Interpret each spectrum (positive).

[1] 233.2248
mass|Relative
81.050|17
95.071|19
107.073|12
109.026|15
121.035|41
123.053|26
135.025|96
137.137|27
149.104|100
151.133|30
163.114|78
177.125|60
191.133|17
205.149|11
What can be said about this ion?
Composition C17H29+; not identified further. This scan alone may not settle the call. Much of the strong signal is not assigned to this ion. Elutes at 22.4 min.

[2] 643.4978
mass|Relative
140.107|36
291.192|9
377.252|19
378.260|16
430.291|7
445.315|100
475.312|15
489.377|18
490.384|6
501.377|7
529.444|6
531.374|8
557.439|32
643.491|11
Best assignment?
Fragments with one fitting formula: 140.107 C8H14NO+. Ranked ion formulas (unconfirmed): C34H67N4O7+, score 0.09. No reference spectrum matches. Elutes at 22.8 min.

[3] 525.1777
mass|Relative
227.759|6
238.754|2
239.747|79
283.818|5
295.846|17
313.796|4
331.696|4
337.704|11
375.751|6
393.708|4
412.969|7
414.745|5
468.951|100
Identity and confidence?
Best ion formula, uncertain: C25H35O8P2+. This scan alone may not settle the call. Elutes at 23.2 min.

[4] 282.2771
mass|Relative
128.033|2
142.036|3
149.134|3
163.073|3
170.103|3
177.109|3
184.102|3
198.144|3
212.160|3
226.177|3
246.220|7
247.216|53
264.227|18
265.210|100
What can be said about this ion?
Best ion formula, uncertain: C18H36NO+. Much of the strong signal is not assigned to this ion. Elutes at 23.5 min.

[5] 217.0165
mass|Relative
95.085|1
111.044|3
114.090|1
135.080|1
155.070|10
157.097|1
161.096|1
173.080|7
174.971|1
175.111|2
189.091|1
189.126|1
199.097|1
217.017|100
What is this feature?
No confident formula. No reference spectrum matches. Elutes at 23.7 min.

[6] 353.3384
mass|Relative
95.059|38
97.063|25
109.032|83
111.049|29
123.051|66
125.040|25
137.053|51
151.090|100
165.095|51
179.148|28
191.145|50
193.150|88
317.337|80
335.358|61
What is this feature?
Composition C23H45O2+; not identified further. This scan alone may not settle the call. Much of the strong signal is not assigned to this ion. Elutes at 23.7 min.

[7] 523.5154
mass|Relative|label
103.859|3|
117.963|3|
118.872|3|
131.128|3|
153.821|3|
243.101|19|
249.821|3|
256.263|100|C16H34NO+
268.263|98|C17H34NO+
303.231|5|
446.887|4|
463.227|10|
Which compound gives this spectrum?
Tentatively N-[(hexadecanoylamino)methyl]hexadecanamide, CCCCCCCCCCCCCCCC(=O)NCNC(=O)CCCCCCCCCCCCCCC or a related isomer (C33H66N2O2, [M+H]+). This scan alone may not settle the call. Estimated probability 0.54. Elutes at 23.9 min.
Possible structures for C33H66N2O2 [M+H]+ (probability): N-[(hexadecanoylamino)methyl]hexadecanamide, CCCCCCCCCCCCCCCC(=O)NCNC(=O)CCCCCCCCCCCCCCC 54% | something else 46%

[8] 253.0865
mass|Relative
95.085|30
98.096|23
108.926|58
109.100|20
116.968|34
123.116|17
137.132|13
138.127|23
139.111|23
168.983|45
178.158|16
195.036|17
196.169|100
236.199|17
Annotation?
Fragments with one fitting formula: 98.096 C6H12N+, 95.085 C7H11+. No confident formula. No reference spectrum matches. Elutes at 24.1 min.

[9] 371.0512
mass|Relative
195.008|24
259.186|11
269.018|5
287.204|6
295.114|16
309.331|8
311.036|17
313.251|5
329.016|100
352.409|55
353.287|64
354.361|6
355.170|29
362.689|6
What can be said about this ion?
Likely metal adduct ion. This scan alone may not settle the call. Estimated probability 0.76. Elutes at 24.2 min.

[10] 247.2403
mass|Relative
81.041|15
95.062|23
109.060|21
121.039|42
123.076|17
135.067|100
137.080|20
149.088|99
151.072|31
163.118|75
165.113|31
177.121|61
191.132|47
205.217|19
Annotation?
Composition C18H31+; not identified further. This scan alone may not settle the call. Much of the strong signal is not assigned to this ion. Elutes at 24.5 min.

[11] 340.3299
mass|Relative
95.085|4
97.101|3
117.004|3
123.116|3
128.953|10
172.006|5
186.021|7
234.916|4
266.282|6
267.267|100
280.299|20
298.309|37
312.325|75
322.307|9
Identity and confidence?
Ranked ion formulas (unconfirmed): C20H42N3O+, score 0.57. The first would be C20H41N3O as [M+H]+. Assuming C20H42N3O+: peaks explained: 298.309 C19H40NO+, 280.299 C19H38N+, 267.267 C18H35O+. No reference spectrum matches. Elutes at 24.6 min.

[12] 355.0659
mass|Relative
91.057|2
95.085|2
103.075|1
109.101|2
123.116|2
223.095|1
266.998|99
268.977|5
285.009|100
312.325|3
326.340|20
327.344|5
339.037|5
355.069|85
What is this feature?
Likely siloxane background ion. Estimated probability 0.95. Elutes at 24.9 min.

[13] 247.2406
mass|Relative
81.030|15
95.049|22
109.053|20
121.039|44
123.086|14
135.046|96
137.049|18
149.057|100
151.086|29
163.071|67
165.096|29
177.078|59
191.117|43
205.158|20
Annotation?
Composition C18H31+; not identified further. This scan alone may not settle the call. Much of the strong signal is not assigned to this ion. Elutes at 25.5 min.

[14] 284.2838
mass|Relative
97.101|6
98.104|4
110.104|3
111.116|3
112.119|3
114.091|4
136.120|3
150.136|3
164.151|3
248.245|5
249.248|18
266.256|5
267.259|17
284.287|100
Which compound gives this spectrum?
Best ion formula, uncertain: C18H36NO+. The selected precursor is its M+2 isotope peak. Elutes at 25.5 min.

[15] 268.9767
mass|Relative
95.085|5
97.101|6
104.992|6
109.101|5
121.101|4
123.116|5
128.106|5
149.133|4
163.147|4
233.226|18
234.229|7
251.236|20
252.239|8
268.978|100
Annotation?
No confident formula. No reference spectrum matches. Elutes at 25.6 min.

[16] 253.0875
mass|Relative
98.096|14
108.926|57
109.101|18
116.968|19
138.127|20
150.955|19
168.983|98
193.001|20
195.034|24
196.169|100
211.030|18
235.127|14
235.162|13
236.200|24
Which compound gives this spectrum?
Fragments with one fitting formula: 109.101 C8H13+. No confident formula. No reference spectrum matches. Elutes at 25.6 min.

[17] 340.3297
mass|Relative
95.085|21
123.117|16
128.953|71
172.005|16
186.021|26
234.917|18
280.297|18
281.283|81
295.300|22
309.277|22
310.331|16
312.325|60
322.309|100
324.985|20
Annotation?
Fragments with one fitting formula: 123.117 C9H15+, 95.085 C7H11+. No confident formula. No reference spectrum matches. Elutes at 25.7 min.

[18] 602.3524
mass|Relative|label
166.022|10|C4H5N3NaO3+
219.174|6|C15H23O+ (*Cc1cc(C(C)(C)C)c(O)c(C(C)(C)C)c1)
241.156|1|C15H22NaO+
384.188|12|C19H27N3NaO4+
602.354|100|precursor
Which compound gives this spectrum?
[M+Na]+ of C34H49N3O5, probably Cn1c(=O)n(Cc2cc(C(C)(C)C)c(O)c(C(C)(C)C)c2)c(=O)n(Cc2cc(C(C)(C)C)c(O)c(C(C)(C)C)c2)c1=O. Estimated probability 0.77. Elutes at 25.8 min.
Possible structures for C34H49N3O5 [M+Na]+ (probability): Cn1c(=O)n(Cc2cc(C(C)(C)C)c(O)c(C(C)(C)C)c2)c(=O)n(Cc2cc(C(C)(C)C)c(O)c(C(C)(C)C)c2)c1=O 77% | something else 23%

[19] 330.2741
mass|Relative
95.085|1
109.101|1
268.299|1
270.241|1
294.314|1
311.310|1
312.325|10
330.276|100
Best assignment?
Composition C20H37NNaO+; not identified further. This ion alone may not settle the call. Elutes at 26.0 min.

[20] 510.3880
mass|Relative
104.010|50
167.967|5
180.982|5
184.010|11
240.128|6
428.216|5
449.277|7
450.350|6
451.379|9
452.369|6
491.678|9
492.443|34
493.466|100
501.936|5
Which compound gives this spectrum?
Best ion formula, uncertain: C26H57NO6P+. Elutes at 26.0 min.

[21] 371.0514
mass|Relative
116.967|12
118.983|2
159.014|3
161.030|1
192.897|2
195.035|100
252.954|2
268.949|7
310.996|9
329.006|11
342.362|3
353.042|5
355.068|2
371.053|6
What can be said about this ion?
Likely metal adduct ion. Estimated probability 0.78. Elutes at 26.3 min.

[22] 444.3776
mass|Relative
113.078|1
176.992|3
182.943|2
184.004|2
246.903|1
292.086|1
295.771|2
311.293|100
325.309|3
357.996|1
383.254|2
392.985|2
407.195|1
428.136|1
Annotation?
Ranked ion formulas (unconfirmed): C24H50N3O4+, score 0.10. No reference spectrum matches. Elutes at 26.4 min.

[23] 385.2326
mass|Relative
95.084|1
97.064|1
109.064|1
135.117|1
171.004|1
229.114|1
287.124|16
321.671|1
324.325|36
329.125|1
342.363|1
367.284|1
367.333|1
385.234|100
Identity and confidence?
Composition C22H34NaO4+; not identified further. Elutes at 26.5 min.

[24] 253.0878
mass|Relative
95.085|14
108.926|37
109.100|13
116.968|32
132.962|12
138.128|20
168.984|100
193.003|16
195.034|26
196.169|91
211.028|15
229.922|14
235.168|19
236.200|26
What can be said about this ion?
Fragments with one fitting formula: 109.100 C8H13+, 95.085 C7H11+. No confident formula. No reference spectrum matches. Elutes at 26.7 min.

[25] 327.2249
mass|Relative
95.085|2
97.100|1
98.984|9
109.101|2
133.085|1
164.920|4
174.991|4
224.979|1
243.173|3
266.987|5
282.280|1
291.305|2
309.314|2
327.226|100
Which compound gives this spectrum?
Fragments with one fitting formula: 109.101 C8H13+, 97.100 C7H13+, 95.085 C7H11+. No confident formula. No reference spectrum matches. Elutes at 26.7 min.

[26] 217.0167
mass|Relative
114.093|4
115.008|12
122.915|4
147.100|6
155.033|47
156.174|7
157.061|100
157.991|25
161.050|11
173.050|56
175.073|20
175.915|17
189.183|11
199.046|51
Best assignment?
No confident formula. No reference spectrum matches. Elutes at 27.0 min.

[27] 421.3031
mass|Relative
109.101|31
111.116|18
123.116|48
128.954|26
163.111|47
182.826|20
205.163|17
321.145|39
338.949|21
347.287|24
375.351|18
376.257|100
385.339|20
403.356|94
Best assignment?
Fragments with one fitting formula: 123.116 C9H15+, 111.116 C8H15+, 109.101 C8H13+. No confident formula. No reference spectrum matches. Elutes at 27.0 min.

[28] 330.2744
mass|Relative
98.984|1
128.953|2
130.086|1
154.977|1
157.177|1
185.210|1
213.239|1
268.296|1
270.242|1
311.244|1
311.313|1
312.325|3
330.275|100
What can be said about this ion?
Composition C20H37NNaO+; not identified further. This ion alone may not settle the call. Elutes at 27.1 min.

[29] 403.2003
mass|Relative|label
95.085|2|
109.101|2|
149.059|2|
151.148|1|
156.138|3|
174.148|18|
175.152|2|
269.247|9|
270.251|2|
283.262|9|
284.265|3|
291.077|24|C15H16O4P+
347.140|80|C19H24O4P+ (loss of C4H8)
403.202|100|precursor
What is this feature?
Best ion formula, uncertain: C23H32O4P+. Estimated probability 0.60. Elutes at 27.2 min.
Possible structures for C23H31O4P [M+H]+ (probability): Cc1cc2c(c(C(C)(C)C)c1)OP(=O)(O)Oc1c(cc(C)cc1C(C)(C)C)C2 15% | something else 85%

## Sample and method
Source: Homo sapiens
Instrument: LTQ Orbitrap Velos
Treatment: mock infection
Material: Calu-3 2B4 cells
Time: 18 hours
Method: lipidomics, positive mode
Title: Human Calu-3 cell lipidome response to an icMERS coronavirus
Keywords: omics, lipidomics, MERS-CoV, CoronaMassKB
